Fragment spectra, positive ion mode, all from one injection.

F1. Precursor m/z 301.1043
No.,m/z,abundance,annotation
1,70.065,0.027,C4H8N+
2,72.081,0.095,
3,84.081,0.022,
4,86.096,0.232,
5,89.060,0.026,
6,99.019,0.019,C3H3N2O2+
7,118.086,0.020,
8,120.081,0.046,C8H10N+
9,132.102,0.021,
10,143.118,0.056,
11,144.066,0.020,
12,156.056,0.085,C9H6N3+
13,157.134,0.175,
14,158.071,0.155,C9H8N3+
15,160.050,0.033,C8H6N3O+
16,171.066,0.029,C9H7N4+
17,171.113,0.033,
18,172.050,0.045,C9H6N3O+
19,184.051,0.041,C10H6N3O+
20,185.083,0.044,C10H9N4+
21,185.129,0.072,
22,186.066,0.077,C10H8N3O+
23,190.061,0.039,C9H8N3O2+
24,195.092,0.057,
25,201.077,0.050,C10H9N4O+
26,203.093,0.115,C10H11N4O+
27,213.077,0.141,C11H9N4O+
28,230.104,0.200,C11H12N5O+
29,231.107,0.027,
30,242.067,0.133,C11H8N5O2+
31,256.083,0.072,C12H10N5O2+
32,283.108,0.019,
33,284.078,0.378,C13H10N5O3+
34,285.081,0.046,
35,285.123,0.088,
36,301.104,1.000,C13H13N6O3+ (precursor)
Call: Tentative composition C13H13N6O3+. Confidence 0.55. RT 134 s.

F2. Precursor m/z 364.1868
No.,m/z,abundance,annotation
1,56.050,0.072,C3H6N+
2,60.045,0.040,C2H6NO+
3,70.065,1.000,C4H8N+
4,74.060,0.067,C3H8NO+
5,84.081,0.040,C5H10N+
6,86.096,0.342,C5H12N+
7,104.053,0.064,
8,110.071,0.091,C5H8N3+
9,120.081,0.119,C8H10N+
10,136.076,0.069,C8H10NO+
11,153.102,0.047,C8H13N2O+
12,155.039,0.058,
13,157.134,0.294,C8H17N2O+
14,166.086,0.069,C9H12NO2+
15,171.113,0.282,C8H15N2O2+
16,172.116,0.041,
17,182.081,0.076,C9H12NO3+
18,185.129,0.103,C9H17N2O2+
19,189.027,0.041,
20,199.108,0.176,C9H15N2O3+
21,206.081,0.043,C11H12NO3+
22,217.118,0.058,C9H17N2O4+
23,217.135,0.040,
24,224.092,0.036,
25,263.139,0.458,C14H19N2O3+
26,264.142,0.080,
27,364.187,0.146,C18H26N3O5+ (precursor)
Call: [M+H]+ of C18H25N3O5; probably Thr-Pro-Phe, CC(O)C(N)C(=O)N1CCCC1C(=O)NC(Cc1ccccc1)C(=O)O or a near isomer. Class: Polypeptides. Confidence 0.71. RT 139 s.
Possible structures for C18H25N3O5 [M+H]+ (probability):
0.71 Thr-Pro-Phe, CC(O)C(N)C(=O)N1CCCC1C(=O)NC(Cc1ccccc1)C(=O)O
0.29 something else

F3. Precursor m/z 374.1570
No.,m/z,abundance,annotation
1,70.065,0.089,C4H8N+
2,72.081,0.047,C4H10N+
3,81.034,0.027,C5H5O+
4,83.061,0.029,
5,84.044,0.042,C4H6NO+
6,84.081,0.044,C5H10N+
7,86.096,0.306,C5H12N+
8,87.100,0.029,
9,89.060,0.032,C4H9O2+
10,91.889,0.017,
11,120.081,0.021,C8H10N+
12,129.066,0.065,
13,129.102,0.026,
14,132.102,0.231,C6H14NO2+
15,133.106,0.029,
16,136.076,0.022,C8H10NO+
17,155.118,0.024,
18,169.134,0.017,
19,185.165,0.059,
20,187.108,0.030,
21,196.145,0.167,
22,197.129,0.142,
23,197.148,0.040,
24,198.132,0.029,
25,203.082,0.041,
26,213.160,0.046,
27,214.155,0.083,
28,215.158,0.020,
29,224.139,0.062,
30,242.149,0.022,
31,258.160,0.018,
32,300.120,0.035,C15H19NNaO4+
33,330.238,0.018,
34,355.233,0.054,
35,356.237,0.031,
36,374.157,1.000,C18H25NNaO6+ (precursor)
Call: Tentative composition C18H25NNaO6+. Another ion of the same compound would help confirm this. Confidence 0.86. RT 142 s.

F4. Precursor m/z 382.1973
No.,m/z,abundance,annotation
1,60.045,0.051,C2H6NO+
2,70.065,0.035,
3,86.096,0.083,C5H12N+
4,87.055,0.129,C3H7N2O+
5,132.102,0.035,
6,136.076,0.389,C8H10NO+
7,137.079,0.036,
8,160.076,0.055,C10H10NO+
9,178.086,0.154,C10H12NO2+
10,223.108,1.000,C11H15N2O3+
11,224.111,0.140,
12,251.102,0.103,C12H15N2O4+
Call: Tentatively Ser-Tyr-Ile, CCC(C)C(NC(=O)C(Cc1ccc(O)cc1)NC(=O)C(N)CO)C(=O)O or a related isomer (C18H27N3O6, [M+H]+). Confidence 0.52. RT 143 s.
Possible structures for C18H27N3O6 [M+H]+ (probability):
0.18 Ser-Tyr-Ile, CCC(C)C(NC(=O)C(Cc1ccc(O)cc1)NC(=O)C(N)CO)C(=O)O
0.13 Ser-Tyr-Leu, CC(C)CC(NC(=O)C(Cc1ccc(O)cc1)NC(=O)C(N)CO)C(=O)O
0.69 something else

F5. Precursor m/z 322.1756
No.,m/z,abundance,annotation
1,55.055,0.062,C4H7+
2,70.065,0.042,C4H8N+
3,72.081,1.000,C4H10N+
4,73.084,0.049,
5,84.081,0.037,
6,86.096,0.040,C5H12N+
7,103.021,0.053,
8,114.055,0.144,C5H8NO2+
9,120.048,0.039,
10,120.081,0.383,C8H10N+
11,126.091,0.039,
12,129.102,0.069,C6H13N2O+
13,149.074,0.045,
14,150.055,0.034,
15,152.071,0.031,
16,157.097,0.182,C7H13N2O2+
17,163.086,0.074,C9H11N2O+
18,166.086,0.439,C9H12NO2+
19,167.090,0.049,
20,177.102,0.129,C10H13N2O+
21,181.097,0.602,C9H13N2O2+
22,191.085,0.216,C15H11+
23,192.089,0.048,
24,193.081,0.041,
25,223.108,0.305,C11H15N2O3+
26,224.111,0.038,
27,289.155,0.098,
28,303.137,0.064,
29,304.141,0.048,
30,322.174,0.048,C16H24N3O4+ (precursor)
Call: Tentatively Val-Gly-Phe, CC(C)C(N)C(=O)NCC(=O)NC(Cc1ccccc1)C(=O)O or a related isomer (C16H23N3O4, [M+H]+). Class: Polypeptides. Confidence 0.66. RT 143 s.
Possible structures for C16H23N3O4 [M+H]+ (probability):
0.66 Val-Gly-Phe, CC(C)C(N)C(=O)NCC(=O)NC(Cc1ccccc1)C(=O)O
0.34 something else

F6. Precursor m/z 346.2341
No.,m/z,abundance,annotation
1,70.065,0.056,C4H8N+
2,74.060,0.102,C3H8NO+
3,86.096,0.283,C5H12N+
4,101.071,0.208,C4H9N2O+
5,120.081,0.035,
6,137.024,0.035,
7,142.123,0.063,C8H16NO+
8,143.118,0.075,C7H15N2O+
9,159.092,0.074,C10H11N2+
10,169.134,0.032,
11,170.060,0.057,C11H8NO+
12,187.144,1.000,C9H19N2O2+
13,188.148,0.116,
14,215.139,0.145,C10H19N2O3+
Call: Tentatively Thr-Leu-Ile, CCC(C)C(NC(=O)C(CC(C)C)NC(=O)C(N)C(C)O)C(=O)O or a related isomer (C16H31N3O5, [M+H]+). Class: Polypeptides. Confidence 0.52. RT 149 s.
Possible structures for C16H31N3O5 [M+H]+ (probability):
0.13 Thr-Ile-Ile, CCC(C)C(NC(=O)C(NC(=O)C(N)C(C)O)C(C)CC)C(=O)O
0.07 Thr-Ile-Leu, CCC(C)C(NC(=O)C(N)C(C)O)C(=O)NC(CC(C)C)C(=O)O
0.05 Thr-Leu-Ile, CCC(C)C(NC(=O)C(CC(C)C)NC(=O)C(N)C(C)O)C(=O)O
0.75 something else

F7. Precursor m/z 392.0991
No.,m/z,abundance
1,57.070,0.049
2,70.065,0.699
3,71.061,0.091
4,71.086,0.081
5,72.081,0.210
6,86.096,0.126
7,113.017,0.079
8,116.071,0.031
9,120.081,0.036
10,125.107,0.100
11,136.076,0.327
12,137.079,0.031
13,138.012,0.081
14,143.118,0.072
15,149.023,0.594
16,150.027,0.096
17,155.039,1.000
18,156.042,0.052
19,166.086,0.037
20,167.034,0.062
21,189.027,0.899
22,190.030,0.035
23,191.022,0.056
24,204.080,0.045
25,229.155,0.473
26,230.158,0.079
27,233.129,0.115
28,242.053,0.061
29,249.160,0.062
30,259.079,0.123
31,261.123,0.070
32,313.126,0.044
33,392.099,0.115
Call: Low-mass fragments fit 143.118 C7H15N2O+, 136.076 C8H10NO+, 125.107 C7H13N2+, 86.096 C5H12N+, 72.081 C4H10N+, 71.086 C5H11+, 71.061 C3H7N2+, 70.065 C4H8N+. Possible markers: 136.076 (tyrosine immonium), 70.065 (proline immonium). RT 150 s.

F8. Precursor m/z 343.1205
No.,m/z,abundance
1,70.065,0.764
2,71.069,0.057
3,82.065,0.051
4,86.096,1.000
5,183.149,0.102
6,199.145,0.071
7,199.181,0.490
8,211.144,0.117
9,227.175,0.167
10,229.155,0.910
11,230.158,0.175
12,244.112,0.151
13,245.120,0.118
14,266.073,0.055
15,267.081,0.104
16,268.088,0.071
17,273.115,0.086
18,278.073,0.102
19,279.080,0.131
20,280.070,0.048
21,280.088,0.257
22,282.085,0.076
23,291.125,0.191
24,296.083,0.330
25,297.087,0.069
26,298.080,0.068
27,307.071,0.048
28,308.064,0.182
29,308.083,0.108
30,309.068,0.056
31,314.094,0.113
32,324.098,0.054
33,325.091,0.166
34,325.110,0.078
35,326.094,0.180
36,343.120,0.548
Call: Losses from the precursor: NH3 to 326.094, H2O + NH3 to 308.083. Low-mass fragments fit 86.096 C5H12N+, 82.065 C5H8N+, 70.065 C4H8N+. Possible markers: 86.096 (leucine or isoleucine immonium), 70.065 (proline immonium). RT 151 s.

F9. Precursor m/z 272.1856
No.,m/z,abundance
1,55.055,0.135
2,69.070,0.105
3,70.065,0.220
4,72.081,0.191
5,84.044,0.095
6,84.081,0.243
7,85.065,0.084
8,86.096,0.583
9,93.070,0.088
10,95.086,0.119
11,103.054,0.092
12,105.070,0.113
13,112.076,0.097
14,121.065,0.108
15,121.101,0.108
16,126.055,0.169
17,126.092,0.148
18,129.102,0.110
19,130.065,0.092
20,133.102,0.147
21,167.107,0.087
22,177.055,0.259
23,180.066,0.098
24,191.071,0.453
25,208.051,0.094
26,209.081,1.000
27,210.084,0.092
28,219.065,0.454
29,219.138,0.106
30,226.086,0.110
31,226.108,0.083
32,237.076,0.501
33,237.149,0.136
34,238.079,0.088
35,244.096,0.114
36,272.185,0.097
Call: The ion is C14H26NO4+. This scan alone may not settle the call. RT 158 s.

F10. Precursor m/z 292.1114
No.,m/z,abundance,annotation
1,70.065,0.045,C4H8N+
2,72.081,0.041,C4H10N+
3,73.029,0.109,C3H5O2+
4,81.070,0.035,
5,84.081,0.038,
6,86.096,0.064,C5H12N+
7,90.037,0.050,C3H8NS+
8,119.016,1.000,C4H7O2S+
9,120.020,0.040,
10,130.065,0.249,C9H8N+
11,131.071,0.046,
12,136.043,0.057,C4H10NO2S+
13,174.103,0.719,C10H12N3+
14,175.106,0.068,
15,205.017,0.046,
16,209.039,0.031,
17,211.035,0.101,
18,223.028,0.173,
19,241.038,0.093,
20,270.072,0.035,
21,274.146,0.035,
22,292.111,0.789,C14H18N3O2S+ (precursor)
Call: Tentative composition C14H18N3O2S+. Confidence 0.82. RT 158 s.

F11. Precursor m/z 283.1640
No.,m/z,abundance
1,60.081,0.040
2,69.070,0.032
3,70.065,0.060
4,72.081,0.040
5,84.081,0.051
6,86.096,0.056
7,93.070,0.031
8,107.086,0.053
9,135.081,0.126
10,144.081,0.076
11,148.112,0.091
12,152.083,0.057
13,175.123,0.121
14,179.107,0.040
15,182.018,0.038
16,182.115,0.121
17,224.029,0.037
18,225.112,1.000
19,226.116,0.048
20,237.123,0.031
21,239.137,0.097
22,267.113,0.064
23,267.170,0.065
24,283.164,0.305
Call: Low-mass fragments fit 148.112 C10H14N+, 135.081 C9H11O+, 107.086 C8H11+, 86.096 C5H12N+, 84.081 C5H10N+, 70.065 C4H8N+. RT 159 s.

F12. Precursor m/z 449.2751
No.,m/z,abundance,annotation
1,70.065,0.432,C4H8N+
2,71.061,0.046,C3H7N2+
3,72.081,0.047,C4H10N+
4,84.081,0.154,C5H10N+
5,86.096,0.239,C5H12N+
6,91.889,0.036,
7,108.081,0.065,C7H10N+
8,116.070,0.049,C5H10NO2+
9,120.081,0.157,C8H10N+
10,130.087,0.062,C6H12NO2+
11,132.102,0.036,C6H14NO2+
12,136.076,0.064,C8H10NO+
13,138.092,0.033,C8H12NO+
14,150.091,0.075,C9H12NO+
15,155.039,0.248,
16,157.097,0.040,C7H13N2O2+
17,166.086,0.035,C9H12NO2+
18,168.102,0.214,C9H14NO2+
19,180.102,0.039,C10H14NO2+
20,183.113,0.039,C9H15N2O2+
21,189.027,0.208,
22,195.113,0.079,C10H15N2O2+
23,203.070,0.044,C12H11O3+
24,207.113,0.063,C11H15N2O2+
25,215.139,0.395,C10H19N2O3+
26,216.142,0.064,
27,259.080,0.044,
28,261.160,0.148,C15H21N2O2+
29,263.139,0.064,C14H19N2O3+
30,279.170,0.088,C15H23N2O3+
31,306.181,0.035,C16H24N3O3+
32,307.129,0.158,C15H19N2O5+
33,324.192,0.104,C16H26N3O4+
34,386.244,0.237,C22H32N3O3+
35,387.248,0.064,
36,449.276,1.000,C23H37N4O5+ (precursor)
Call: Tentative composition C23H37N4O5+. This spectrum alone may not be enough to confirm it. Confidence 0.59. RT 161 s.

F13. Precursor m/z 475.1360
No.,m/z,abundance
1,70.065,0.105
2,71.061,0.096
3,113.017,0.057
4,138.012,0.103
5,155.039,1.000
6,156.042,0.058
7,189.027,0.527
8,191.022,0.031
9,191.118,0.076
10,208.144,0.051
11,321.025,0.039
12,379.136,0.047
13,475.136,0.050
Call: Low-mass fragments fit 71.061 C3H7N2+, 70.065 C4H8N+. RT 164 s.

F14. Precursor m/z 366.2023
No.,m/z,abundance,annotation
1,60.045,0.038,
2,70.065,0.052,C4H8N+
3,86.096,0.107,C5H12N+
4,87.055,0.111,C3H7N2O+
5,120.081,0.320,C8H10N+
6,121.084,0.033,
7,132.102,0.045,C6H14NO2+
8,144.081,0.039,
9,162.091,0.122,C10H12NO+
10,173.129,0.174,C8H17N2O2+
11,201.124,0.031,
12,207.113,1.000,C11H15N2O2+
13,208.117,0.132,
14,225.123,0.069,C11H17N2O3+
15,235.108,0.157,C12H15N2O3+
16,348.217,0.066,
Call: Ion C18H28N3O5+, likely [M+H]+ of C18H27N3O5; structure open. Class: Polypeptides. Confidence 0.97. RT 165 s.
Possible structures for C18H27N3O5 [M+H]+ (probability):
0.20 Ser-Phe-Leu, CC(C)CC(NC(=O)C(Cc1ccccc1)NC(=O)C(N)CO)C(=O)O
0.14 Ser-Phe-Ile, CCC(C)C(NC(=O)C(Cc1ccccc1)NC(=O)C(N)CO)C(=O)O
0.66 something else

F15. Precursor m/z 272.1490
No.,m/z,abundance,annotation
1,69.070,0.187,C5H9+
2,70.065,0.372,C4H8N+
3,72.081,1.000,C4H10N+
4,79.054,0.194,C6H7+
5,81.070,0.212,C6H9+
6,84.081,0.273,C5H10N+
7,85.065,0.192,C5H9O+
8,86.060,0.379,C4H8NO+
9,86.096,0.989,C5H12N+
10,91.889,0.223,
11,110.060,0.174,C6H8NO+
12,112.076,0.178,C6H10NO+
13,112.112,0.411,C7H14N+
14,116.071,0.258,C5H10NO2+
15,118.086,0.220,C5H12NO2+
16,123.117,0.254,C9H15+
17,124.076,0.337,C7H10NO+
18,128.107,0.214,C7H14NO+
19,130.065,0.575,C9H8N+
20,130.123,0.344,C7H16NO+
21,137.096,0.245,C9H13O+
22,139.076,0.171,C8H11O2+
23,152.071,0.483,C8H10NO2+
24,159.117,0.174,C12H15+
25,160.133,0.237,C8H18NO2+
26,167.107,0.175,C10H15O2+
27,180.066,0.960,
28,180.102,0.231,C10H14NO2+
29,186.149,0.554,C10H20NO2+
30,193.123,0.168,C12H17O2+
31,199.144,0.782,
32,209.075,0.232,
33,219.138,0.221,
34,226.107,0.634,C11H16NO4+
35,254.079,0.342,
36,255.149,0.202,
Call: Tentative composition C13H22NO5+. Confidence 0.58. RT 166 s.
Possible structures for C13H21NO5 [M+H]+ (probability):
0.32 diethyl 2,6-dimethyl-4-oxopiperidine-3,5-dicarboxylate, CCOC(=O)C1C(=O)C(C(=O)OCC)C(C)NC1C
0.68 something else

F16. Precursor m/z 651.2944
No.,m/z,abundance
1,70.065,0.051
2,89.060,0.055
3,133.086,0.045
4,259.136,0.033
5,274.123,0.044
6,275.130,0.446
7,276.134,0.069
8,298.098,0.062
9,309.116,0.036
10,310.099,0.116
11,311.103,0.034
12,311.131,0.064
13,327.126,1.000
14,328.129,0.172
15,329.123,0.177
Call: Low-mass fragments fit 89.060 C4H9O2+, 70.065 C4H8N+. RT 166 s.

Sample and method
Source: Homo sapiens
Mass spectrometer: Q Exactive
Study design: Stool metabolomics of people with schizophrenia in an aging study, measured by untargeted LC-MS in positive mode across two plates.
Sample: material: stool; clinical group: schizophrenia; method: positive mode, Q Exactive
Study: Schizophrenia and aging study
